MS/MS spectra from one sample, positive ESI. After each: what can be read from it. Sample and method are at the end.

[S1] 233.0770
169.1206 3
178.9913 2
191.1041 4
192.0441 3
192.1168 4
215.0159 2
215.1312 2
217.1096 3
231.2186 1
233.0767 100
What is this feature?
Ion formula C11H14NaO4+; adduct and structure open. This ion alone may not settle the call. Elutes at 191 s.

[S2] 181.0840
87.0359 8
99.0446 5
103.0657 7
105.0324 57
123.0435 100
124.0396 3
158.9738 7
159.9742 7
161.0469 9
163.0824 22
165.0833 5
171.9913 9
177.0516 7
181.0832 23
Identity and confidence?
Ion C10H13O3+, likely [M+H]+ of C10H12O3; structure open. This scan alone may not settle the call. (p = 0.88). Elutes at 209 s.
Candidates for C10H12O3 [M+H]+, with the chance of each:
- 3-hydroxypropyl benzoate, O=C(OCCCO)c1ccccc1 (0.06)
- 2-hydroxypropyl benzoate, CC(O)COC(=O)c1ccccc1 (0.06)
- 1-hydroxypropan-2-yl benzoate, CC(CO)OC(=O)c1ccccc1 (0.03)
- not listed (0.85)
Assigned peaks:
- 123.0435 = C7H7O2+
- 105.0324 = C7H5O+
- 99.0446 = C5H7O2+

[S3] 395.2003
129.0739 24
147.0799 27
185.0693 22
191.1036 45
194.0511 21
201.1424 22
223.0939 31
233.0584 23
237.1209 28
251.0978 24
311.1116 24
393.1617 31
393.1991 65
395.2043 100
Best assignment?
Ion formula C19H32NaO7+; adduct and structure open. This ion alone may not settle the call. Some main peaks are unassigned, so the spectrum may be mixed. Elutes at 188 s.

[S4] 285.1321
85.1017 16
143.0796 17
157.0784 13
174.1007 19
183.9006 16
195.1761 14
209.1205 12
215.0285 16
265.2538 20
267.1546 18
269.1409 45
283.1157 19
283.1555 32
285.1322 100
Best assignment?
Tentative composition C12H22NaO6+. This ion alone may not settle the call. Some main peaks are unassigned, so the spectrum may be mixed. Elutes at 180 s.

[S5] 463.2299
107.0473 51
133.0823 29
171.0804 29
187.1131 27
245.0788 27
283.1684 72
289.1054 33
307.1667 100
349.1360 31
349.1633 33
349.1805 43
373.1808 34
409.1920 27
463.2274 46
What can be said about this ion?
Losses from the precursor: C6H12O6 to 283.1684. No formula scored well. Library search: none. Elutes at 221 s.

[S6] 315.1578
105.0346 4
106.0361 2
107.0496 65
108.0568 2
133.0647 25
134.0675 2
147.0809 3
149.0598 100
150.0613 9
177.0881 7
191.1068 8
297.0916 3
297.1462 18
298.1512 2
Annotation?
[M+H]+ of C19H22O4; probably Platyphyllonol, O=C(CCc1ccc(O)cc1)CC(O)CCc1ccc(O)cc1 or a near isomer. (p = 0.82). Elutes at 193 s.
Candidates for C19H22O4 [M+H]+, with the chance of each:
- Platyphyllonol, O=C(CCc1ccc(O)cc1)CC(O)CCc1ccc(O)cc1 (0.21)
- not listed (0.79)
Assigned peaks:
- 297.1462 = C19H21O3+
- 191.1068 = C12H15O2+
- 149.0598 = C9H9O2+
- 133.0647 = C9H9O+
- 107.0496 = C7H7O+
- 105.0346 = C7H5O+

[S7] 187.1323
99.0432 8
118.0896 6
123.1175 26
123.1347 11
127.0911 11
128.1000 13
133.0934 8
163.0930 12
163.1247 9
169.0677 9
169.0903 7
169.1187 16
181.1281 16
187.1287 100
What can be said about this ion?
Losses from the precursor: CH2O2 + H2O to 123.1175. By mass alone: 123.1175 C9H15+. No formula scored well. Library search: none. Elutes at 212 s.

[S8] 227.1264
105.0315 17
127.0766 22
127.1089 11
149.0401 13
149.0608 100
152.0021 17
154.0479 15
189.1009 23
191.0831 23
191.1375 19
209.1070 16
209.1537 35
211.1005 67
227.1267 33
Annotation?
Tentative composition C12H19O4+. This scan alone may not settle the call. Some main peaks are unassigned, so the spectrum may be mixed. Elutes at 200 s.

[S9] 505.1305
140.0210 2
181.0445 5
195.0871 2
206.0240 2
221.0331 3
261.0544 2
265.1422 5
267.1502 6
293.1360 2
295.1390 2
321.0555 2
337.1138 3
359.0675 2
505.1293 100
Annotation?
Ion formula C22H26NaO12+; adduct and structure open. This ion alone may not settle the call. Elutes at 171 s.

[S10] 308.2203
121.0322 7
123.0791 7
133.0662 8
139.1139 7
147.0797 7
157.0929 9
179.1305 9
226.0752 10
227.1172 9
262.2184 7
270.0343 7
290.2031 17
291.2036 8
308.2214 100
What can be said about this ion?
Tentative composition C18H30NO3+. This scan alone may not settle the call. Elutes at 224 s.

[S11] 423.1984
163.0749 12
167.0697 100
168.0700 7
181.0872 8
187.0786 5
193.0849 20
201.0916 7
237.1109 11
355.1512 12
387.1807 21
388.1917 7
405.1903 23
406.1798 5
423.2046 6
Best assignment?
[M+H]+ of C22H30O8; best candidate, uncertain: 5,5'-Dimethoxysecoisolariciresinol, COc1cc(CC(CO)C(CO)Cc2cc(OC)c(O)c(OC)c2)cc(OC)c1O. (p = 0.55). Elutes at 179 s.
Candidates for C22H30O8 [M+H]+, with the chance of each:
- 5,5'-Dimethoxysecoisolariciresinol, COc1cc(CC(CO)C(CO)Cc2cc(OC)c(O)c(OC)c2)cc(OC)c1O (0.55)
- not listed (0.45)
Assigned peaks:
- 423.2046 = C22H31O8+ precursor
- 405.1903 = C22H29O7+
- 387.1807 = C22H27O6+
- 355.1512 = C21H23O5+
- 237.1109 = C13H17O4+
- 201.0916 = C13H13O2+
- 193.0849 = C11H13O3+
- 181.0872 = C10H13O3+
- 167.0697 = C9H11O3+
- 163.0749 = C10H11O2+

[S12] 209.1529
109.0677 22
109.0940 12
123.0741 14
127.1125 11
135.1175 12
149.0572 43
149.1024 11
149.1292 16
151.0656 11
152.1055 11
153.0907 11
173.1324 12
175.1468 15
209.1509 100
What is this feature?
Tentative composition C13H21O2+. Elutes at 173 s.

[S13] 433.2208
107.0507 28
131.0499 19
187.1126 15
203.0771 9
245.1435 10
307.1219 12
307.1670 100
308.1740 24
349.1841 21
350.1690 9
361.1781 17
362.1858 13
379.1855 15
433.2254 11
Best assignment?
Ion C24H33O7+, likely [M+H]+ of C24H32O7; structure open. This scan alone may not settle the call. (p = 0.92). Elutes at 215 s.
Assigned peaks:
- 433.2254 = C24H33O7+ precursor
- 361.1781 = C24H25O3+
- 307.1670 = C21H23O2+
- 187.1126 = C13H15O+
- 131.0499 = C9H7O+
- 107.0507 = C7H7O+

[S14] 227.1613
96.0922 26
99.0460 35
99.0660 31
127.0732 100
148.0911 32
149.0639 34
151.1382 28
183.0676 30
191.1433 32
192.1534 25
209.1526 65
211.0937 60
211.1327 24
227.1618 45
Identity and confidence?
Tentative composition C13H23O3+. This scan alone may not settle the call. Some main peaks are unassigned, so the spectrum may be mixed. Elutes at 211 s.

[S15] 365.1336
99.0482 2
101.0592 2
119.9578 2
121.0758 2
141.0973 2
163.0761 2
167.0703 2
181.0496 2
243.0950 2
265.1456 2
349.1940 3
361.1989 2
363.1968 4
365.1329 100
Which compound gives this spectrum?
Ion formula C20H22NaO5+; adduct and structure open. This ion alone may not settle the call. Elutes at 225 s.

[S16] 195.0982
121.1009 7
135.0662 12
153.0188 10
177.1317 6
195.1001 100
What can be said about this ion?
Ion formula C9H16NaO3+; adduct and structure open. This ion alone may not settle the call. Elutes at 200 s.

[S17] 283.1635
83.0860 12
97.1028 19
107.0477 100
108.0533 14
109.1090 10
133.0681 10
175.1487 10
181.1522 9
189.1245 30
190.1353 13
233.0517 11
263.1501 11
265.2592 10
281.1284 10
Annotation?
By mass alone: 97.1028 C7H13+, 83.0860 C6H11+. Tentative formulas, best first: C14H23N2O4+, score 0.10. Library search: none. Elutes at 215 s.

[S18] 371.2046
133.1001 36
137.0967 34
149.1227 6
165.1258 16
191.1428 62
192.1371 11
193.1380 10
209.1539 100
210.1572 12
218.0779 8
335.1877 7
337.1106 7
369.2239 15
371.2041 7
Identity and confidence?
Tentative composition C19H31O7+. (p = 0.84). Elutes at 178 s.
Assigned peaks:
- 371.2041 = C19H31O7+ precursor
- 335.1877 = C19H27O5+
- 209.1539 = C13H21O2+
- 191.1428 = C13H19O+
- 165.1258 = C11H17O+
- 137.0967 = C9H13O+
- 133.1001 = C10H13+

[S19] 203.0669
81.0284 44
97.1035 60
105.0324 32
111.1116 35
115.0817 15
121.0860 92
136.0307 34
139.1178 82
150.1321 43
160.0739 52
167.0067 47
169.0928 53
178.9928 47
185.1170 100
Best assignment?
Tentative composition C10H12NaO3+. This ion alone may not settle the call. Elutes at 209 s.

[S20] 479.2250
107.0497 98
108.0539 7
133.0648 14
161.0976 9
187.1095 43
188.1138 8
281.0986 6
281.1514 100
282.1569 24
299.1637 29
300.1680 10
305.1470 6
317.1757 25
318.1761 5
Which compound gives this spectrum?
Tentatively OCC1OC(OC(CCc2ccc(O)cc2)CC(O)CCc2ccc(O)cc2)C(O)C(O)C1O or a related isomer (C25H34O9, [M+H]+). (p = 0.52). Elutes at 187 s.
Candidates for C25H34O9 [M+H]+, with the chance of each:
- OCC1OC(OC(CCc2ccc(O)cc2)CC(O)CCc2ccc(O)cc2)C(O)C(O)C1O (0.32)
- OCC1OC(OC(CCc2ccc(O)cc2)C(O)CCCc2ccc(O)cc2)C(O)C(O)C1O (0.04)
- not listed (0.64)
Assigned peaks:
- 317.1757 = C19H25O4+
- 299.1637 = C19H23O3+
- 281.1514 = C19H21O2+
- 281.0986 = C14H17O6+
- 187.1095 = C13H15O+
- 161.0976 = C11H13O+
- 133.0648 = C9H9O+
- 107.0497 = C7H7O+

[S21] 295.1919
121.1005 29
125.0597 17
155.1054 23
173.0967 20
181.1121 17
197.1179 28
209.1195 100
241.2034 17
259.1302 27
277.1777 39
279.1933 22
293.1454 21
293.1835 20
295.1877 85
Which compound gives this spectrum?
Tentative composition C17H27O4+. This scan alone may not settle the call. Elutes at 228 s.

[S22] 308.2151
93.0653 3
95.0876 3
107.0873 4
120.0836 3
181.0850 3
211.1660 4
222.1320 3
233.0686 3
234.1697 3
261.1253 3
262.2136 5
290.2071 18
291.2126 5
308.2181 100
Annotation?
Losses from the precursor: H2O to 290.2071. By mass alone: 107.0873 C8H11+. No formula scored well. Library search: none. Elutes at 223 s.

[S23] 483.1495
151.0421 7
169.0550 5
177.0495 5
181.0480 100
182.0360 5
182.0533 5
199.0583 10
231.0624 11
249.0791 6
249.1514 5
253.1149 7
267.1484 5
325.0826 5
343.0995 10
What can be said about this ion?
Ion C22H27O12+, likely [M+H]+ of C22H26O12; structure open. This scan alone may not settle the call. (p = 0.89). Elutes at 172 s.
Candidates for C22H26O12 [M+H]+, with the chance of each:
- 4-Hydroxy-2-methoxyphenol 1-O-(6-O-syringoyl)glucoside, COc1cc(O)ccc1OC1OC(COC(=O)c2cc(OC)c(O)c(OC)c2)C(O)C(O)C1O (0.16)
- COc1cc(OC2OC(COC(=O)c3cc(OC)c(O)c(OC)c3)C(O)C(O)C2O)ccc1O (0.09)
- not listed (0.75)
Assigned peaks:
- 343.0995 = C15H19O9+
- 231.0624 = C13H11O4+
- 199.0583 = C9H11O5+
- 181.0480 = C9H9O4+

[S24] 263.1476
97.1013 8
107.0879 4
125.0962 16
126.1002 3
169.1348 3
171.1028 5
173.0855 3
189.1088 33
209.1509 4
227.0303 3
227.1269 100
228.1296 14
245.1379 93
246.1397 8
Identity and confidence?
A weak lead: MG 9:1;O2, C12H22O6, [M+H]+. (p = 0.50). Elutes at 178 s.
Assigned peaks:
- 245.1379 = C12H21O5+
- 227.1269 = C12H19O4+
- 171.1028 = C9H15O3+
- 125.0962 = C8H13O+
- 97.1013 = C7H13+

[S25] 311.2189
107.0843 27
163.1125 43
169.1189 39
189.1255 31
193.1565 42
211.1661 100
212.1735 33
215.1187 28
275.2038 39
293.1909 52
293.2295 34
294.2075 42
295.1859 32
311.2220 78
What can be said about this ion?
Tentative composition C18H31O4+. This scan alone may not settle the call. Some main peaks are unassigned, so the spectrum may be mixed. Elutes at 224 s.

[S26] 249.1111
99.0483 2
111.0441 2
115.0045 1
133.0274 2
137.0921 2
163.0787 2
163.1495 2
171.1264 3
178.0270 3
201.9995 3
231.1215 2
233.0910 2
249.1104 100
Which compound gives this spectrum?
Tentative composition C12H18NaO4+. This ion alone may not settle the call. Elutes at 218 s.

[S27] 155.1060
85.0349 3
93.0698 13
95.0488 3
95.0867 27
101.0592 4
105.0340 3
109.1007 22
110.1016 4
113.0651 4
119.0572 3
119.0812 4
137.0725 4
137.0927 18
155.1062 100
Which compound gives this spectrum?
Ion C9H15O2+, likely [M+H]+ of C9H14O2; structure open. This scan alone may not settle the call. (p = 0.89). Elutes at 211 s.
Assigned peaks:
- 155.1062 = C9H15O2+ precursor
- 109.1007 = C8H13+
- 101.0592 = C5H9O2+
- 95.0867 = C7H11+
- 95.0488 = C6H7O+
- 93.0698 = C7H9+

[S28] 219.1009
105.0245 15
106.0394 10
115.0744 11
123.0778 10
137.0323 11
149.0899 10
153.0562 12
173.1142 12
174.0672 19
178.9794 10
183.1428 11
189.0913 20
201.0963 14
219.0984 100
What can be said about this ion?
Losses from the precursor: CH2O to 189.0913. No formula scored well. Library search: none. Elutes at 175 s.

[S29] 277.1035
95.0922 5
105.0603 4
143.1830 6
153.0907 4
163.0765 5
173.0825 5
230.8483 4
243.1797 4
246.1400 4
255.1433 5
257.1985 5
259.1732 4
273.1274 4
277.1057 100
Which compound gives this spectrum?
Ion formula C13H18NaO5+; adduct and structure open. This ion alone may not settle the call. Elutes at 207 s.

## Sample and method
Source given for the study: environmental samples
Instrument: maXis
Treatment: cadaver decomposition
Method: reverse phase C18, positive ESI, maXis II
Material: soil swab near human cadaver
Setting: temperate forest facility
Dataset: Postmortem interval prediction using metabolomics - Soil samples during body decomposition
